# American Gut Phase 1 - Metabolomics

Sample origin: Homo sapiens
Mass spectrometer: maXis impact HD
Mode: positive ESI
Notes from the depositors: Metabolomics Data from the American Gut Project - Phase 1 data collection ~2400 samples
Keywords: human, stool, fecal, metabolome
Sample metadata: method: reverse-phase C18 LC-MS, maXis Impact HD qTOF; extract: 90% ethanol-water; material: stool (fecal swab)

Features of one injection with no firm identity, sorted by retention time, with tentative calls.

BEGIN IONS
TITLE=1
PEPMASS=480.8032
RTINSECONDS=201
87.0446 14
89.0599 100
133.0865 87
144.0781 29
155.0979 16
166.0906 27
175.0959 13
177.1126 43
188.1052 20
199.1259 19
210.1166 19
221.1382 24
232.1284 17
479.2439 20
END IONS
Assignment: Low-mass fragments fit 133.0865 C6H13O3+, 89.0599 C4H9O2+, 87.0446 C4H7O2+. Often a marker: 133.0865 (polyethylene glycol unit), 89.0599 (polyethylene glycol unit); isomers are possible.

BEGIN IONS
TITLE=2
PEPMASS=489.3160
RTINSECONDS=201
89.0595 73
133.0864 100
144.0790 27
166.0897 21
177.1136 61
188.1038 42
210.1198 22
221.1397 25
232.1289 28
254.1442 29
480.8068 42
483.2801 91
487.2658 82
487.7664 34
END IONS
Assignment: Low-mass fragments fit 89.0595 C4H9O2+. Often a marker: 89.0595 (polyethylene glycol unit); isomers are possible.

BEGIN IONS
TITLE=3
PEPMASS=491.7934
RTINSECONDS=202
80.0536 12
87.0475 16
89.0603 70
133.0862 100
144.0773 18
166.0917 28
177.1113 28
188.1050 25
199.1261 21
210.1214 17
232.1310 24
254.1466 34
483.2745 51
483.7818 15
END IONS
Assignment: Low-mass fragments fit 144.0773 C5H10N3O2+, 89.0603 C4H9O2+. Often a marker: 89.0603 (polyethylene glycol unit); isomers are possible.
